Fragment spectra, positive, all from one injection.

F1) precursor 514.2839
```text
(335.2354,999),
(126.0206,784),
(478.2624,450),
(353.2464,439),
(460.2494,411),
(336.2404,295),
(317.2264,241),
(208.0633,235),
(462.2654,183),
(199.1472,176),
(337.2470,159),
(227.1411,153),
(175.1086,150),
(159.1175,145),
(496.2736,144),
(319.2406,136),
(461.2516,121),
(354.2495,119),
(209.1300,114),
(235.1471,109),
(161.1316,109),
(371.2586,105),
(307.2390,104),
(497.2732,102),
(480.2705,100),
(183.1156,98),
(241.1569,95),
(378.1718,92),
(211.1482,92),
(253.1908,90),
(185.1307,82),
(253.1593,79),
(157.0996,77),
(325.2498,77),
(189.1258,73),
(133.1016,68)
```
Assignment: [M+H]+ of C26H43NO7S; best candidate, uncertain: 7-oxo-taurodeoxycholate, CC(CCC(=O)NCCS(=O)(=O)O)C1CCC2C3C(=O)CC4CC(O)CCC4(C)C3CC(O)C12C. Class: Steroids and steroid derivatives. RT 4.1 min.
Peak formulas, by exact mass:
- m/z 126.0206 C2H8NO3S+
- m/z 157.0996 C12H13+
- m/z 161.1316 C12H17+
- m/z 183.1156 C14H15+
- m/z 185.1307 C14H17+
- m/z 189.1258 C13H17O+
- m/z 199.1472 C15H19+
- m/z 208.0633 C7H14NO4S+
- m/z 209.1300 C16H17+
- m/z 227.1411 C16H19O+
- m/z 235.1471 C18H19+
- m/z 241.1569 C17H21O+
- m/z 253.1593 C15H25OS+
- m/z 307.2390 C23H31+
- m/z 317.2264 C21H33S+
- m/z 319.2406 C24H31+
- m/z 325.2498 C23H33O+
- m/z 335.2354 C24H31O+
- m/z 371.2586 C21H39O3S+
- m/z 460.2494 C26H38NO4S+
Candidates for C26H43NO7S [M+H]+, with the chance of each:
- 68% 7-oxo-taurodeoxycholate, CC(CCC(=O)NCCS(=O)(=O)O)C1CCC2C3C(=O)CC4CC(O)CCC4(C)C3CC(O)C12C
- 32% something else

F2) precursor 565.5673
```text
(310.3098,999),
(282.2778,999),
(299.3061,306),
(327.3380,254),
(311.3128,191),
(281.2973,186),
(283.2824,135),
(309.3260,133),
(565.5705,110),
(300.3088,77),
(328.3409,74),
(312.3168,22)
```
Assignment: Best ion formula, uncertain: C36H73N2O2+. This spectrum alone may not be enough to confirm it. RT 9.4 min.
Peak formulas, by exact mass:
- m/z 282.2778 C18H36NO+
- m/z 309.3260 C20H41N2+
- m/z 310.3098 C20H40NO+
Candidates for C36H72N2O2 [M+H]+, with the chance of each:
- 11% N-[2-(hexadecanoylamino)ethyl]octadecanamide, CCCCCCCCCCCCCCCCCC(=O)NCCNC(=O)CCCCCCCCCCCCCCC
- 5% CCCCCCCCCCCCCCCC(=O)NCCN(CC)C(=O)CCCCCCCCCCCCCCC (in silico)
- 84% something else

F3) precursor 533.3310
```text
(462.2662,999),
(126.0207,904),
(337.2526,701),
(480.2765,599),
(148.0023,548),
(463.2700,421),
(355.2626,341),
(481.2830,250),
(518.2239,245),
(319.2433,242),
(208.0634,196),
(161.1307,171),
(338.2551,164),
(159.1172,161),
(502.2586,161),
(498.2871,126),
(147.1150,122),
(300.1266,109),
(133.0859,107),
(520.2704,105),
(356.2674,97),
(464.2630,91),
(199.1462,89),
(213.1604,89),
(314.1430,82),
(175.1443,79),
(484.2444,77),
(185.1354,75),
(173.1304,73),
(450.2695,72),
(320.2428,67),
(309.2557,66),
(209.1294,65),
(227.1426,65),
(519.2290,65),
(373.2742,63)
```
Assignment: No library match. No formula scored well. Small ions: 161.1307 C12H17+, 147.1150 C11H15+, 133.0859 C6H13O3+. RT 4.0 min.

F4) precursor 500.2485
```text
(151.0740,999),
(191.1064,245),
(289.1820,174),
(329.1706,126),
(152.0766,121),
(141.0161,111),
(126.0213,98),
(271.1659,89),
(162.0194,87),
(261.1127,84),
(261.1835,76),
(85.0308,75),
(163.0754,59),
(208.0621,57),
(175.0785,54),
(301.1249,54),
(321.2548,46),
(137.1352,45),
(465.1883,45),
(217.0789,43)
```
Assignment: C24H38NO10+; most likely C24H34O10 as [M+NH4]+. No structure assigned. This scan alone may not settle the call. RT 4.6 min.
Peak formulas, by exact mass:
- m/z 151.0740 C9H11O2+
- m/z 191.1064 C12H15O2+
- m/z 261.1835 C17H25O2+
- m/z 271.1659 C18H23O2+
- m/z 289.1820 C21H23N+•
- m/z 301.1249 C14H21O7+

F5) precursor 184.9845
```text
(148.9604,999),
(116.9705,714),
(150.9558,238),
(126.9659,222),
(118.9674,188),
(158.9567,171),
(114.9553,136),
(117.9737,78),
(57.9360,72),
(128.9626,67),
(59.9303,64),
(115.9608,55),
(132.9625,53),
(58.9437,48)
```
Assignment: Likely inorganic or metal-containing ion. RT 10.6 min.

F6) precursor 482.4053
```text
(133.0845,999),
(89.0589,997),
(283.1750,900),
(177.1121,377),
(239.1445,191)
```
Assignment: C25H56NO7+; most likely C25H52O7 as [M+NH4]+. No structure assigned. Class: Organooxygen compounds. This scan alone may not settle the call. RT 7.7 min.
Candidates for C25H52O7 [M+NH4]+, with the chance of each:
- 22% CCCCCCCCCCCCCOCCOCCOCCOCCOCCOCCO
- 6% CCCCCCCCCCCC(C)OCCOCCOCCOCCOCCOCCO (in silico)
- 72% something else

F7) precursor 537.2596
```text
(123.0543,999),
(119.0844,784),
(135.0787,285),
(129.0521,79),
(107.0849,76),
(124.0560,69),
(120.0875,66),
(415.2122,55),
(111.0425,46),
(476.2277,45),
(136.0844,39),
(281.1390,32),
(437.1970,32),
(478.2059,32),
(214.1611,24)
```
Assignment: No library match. No formula scored well. Small ions: 119.0844 C9H11+, 107.0849 C8H11+. RT 5.8 min.

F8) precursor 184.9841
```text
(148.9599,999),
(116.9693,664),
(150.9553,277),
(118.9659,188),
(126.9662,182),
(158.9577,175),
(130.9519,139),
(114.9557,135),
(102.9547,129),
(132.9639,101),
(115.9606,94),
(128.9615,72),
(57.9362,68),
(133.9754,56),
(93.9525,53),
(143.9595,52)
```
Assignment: Likely inorganic or metal-containing ion. RT 10.6 min.

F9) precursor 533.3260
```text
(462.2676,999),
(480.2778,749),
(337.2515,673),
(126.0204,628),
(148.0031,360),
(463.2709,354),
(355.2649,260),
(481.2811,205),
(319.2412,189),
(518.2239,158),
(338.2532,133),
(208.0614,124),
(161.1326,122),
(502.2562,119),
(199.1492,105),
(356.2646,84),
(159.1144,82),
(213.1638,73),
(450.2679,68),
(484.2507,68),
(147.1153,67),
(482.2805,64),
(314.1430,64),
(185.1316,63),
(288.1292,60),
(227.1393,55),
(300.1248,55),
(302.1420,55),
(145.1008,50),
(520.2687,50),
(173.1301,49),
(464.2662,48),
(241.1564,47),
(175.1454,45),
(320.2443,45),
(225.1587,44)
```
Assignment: The ion is C26H49N2O7S+. RT 4.0 min.

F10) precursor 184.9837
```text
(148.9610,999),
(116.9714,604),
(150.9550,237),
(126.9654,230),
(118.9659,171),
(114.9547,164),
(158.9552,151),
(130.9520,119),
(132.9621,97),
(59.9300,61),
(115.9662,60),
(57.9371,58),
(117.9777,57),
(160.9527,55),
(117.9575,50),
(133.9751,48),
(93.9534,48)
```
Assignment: Likely inorganic or metal-containing ion. RT 10.6 min.

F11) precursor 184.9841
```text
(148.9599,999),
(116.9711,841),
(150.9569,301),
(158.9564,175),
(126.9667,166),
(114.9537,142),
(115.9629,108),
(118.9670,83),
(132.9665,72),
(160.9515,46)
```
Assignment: Likely inorganic or metal-containing ion. RT 10.5 min.

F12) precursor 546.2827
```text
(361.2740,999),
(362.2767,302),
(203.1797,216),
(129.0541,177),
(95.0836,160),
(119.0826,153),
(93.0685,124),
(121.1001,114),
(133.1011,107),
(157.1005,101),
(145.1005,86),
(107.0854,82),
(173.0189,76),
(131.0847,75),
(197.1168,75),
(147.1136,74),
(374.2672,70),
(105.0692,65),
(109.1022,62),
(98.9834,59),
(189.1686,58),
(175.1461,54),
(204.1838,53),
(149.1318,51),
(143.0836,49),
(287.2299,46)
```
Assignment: The ion is C26H45NO9P+. RT 6.1 min.

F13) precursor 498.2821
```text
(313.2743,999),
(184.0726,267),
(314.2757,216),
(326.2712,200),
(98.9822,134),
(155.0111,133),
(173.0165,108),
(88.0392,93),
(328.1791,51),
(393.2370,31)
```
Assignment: Best ion formula, uncertain: C22H45NO9P+. This scan alone may not settle the call. RT 6.4 min.

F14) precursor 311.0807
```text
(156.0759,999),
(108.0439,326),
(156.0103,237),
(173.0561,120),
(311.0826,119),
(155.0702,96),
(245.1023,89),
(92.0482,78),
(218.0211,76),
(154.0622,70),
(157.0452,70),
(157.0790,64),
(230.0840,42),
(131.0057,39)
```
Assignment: Likely Sulfadimethoxine, COc1cc(NS(=O)(=O)c2ccc(N)cc2)nc(OC)n1 (C12H14N4O4S, [M+H]+). Class: Benzene and substituted derivatives. RT 3.9 min.
Peak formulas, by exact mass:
- m/z 92.0482 C6H6N+
- m/z 108.0439 C6H6NO+
- m/z 156.0103 C6H6NO2S+
- m/z 156.0759 C6H10N3O2+
- m/z 173.0561 C9H7N3O+•
- m/z 218.0211 C6H8N3O4S+
- m/z 245.1023 C12H13N4O2+
Candidates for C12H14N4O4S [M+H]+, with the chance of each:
- 78% Sulfadimethoxine, COc1cc(NS(=O)(=O)c2ccc(N)cc2)nc(OC)n1
- 9% sulphamoprine, COc1cc(OC)nc(NS(=O)(=O)c2ccc(N)cc2)n1
- 5% Sulfadoxine, COc1ncnc(NS(=O)(=O)c2ccc(N)cc2)c1OC
- 8% something else

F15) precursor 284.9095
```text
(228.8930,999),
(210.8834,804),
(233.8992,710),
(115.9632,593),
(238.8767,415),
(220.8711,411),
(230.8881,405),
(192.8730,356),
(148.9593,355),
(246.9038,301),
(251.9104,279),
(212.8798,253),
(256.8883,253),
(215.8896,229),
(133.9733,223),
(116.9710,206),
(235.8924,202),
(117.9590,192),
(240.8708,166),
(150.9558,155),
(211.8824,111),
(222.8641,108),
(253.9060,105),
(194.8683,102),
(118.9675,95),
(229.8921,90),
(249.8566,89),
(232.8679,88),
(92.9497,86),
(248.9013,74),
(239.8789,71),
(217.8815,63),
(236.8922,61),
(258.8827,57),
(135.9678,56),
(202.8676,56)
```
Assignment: Likely inorganic or metal-containing ion. RT 10.9 min.

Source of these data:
Species: Mus musculus
Mass spectrometer: impact
Study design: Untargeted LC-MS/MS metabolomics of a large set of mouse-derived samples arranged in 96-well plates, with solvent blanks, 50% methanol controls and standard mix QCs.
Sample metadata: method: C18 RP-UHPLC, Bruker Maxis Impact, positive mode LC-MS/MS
Keywords: GNPS, Metabolomics, mus musculus
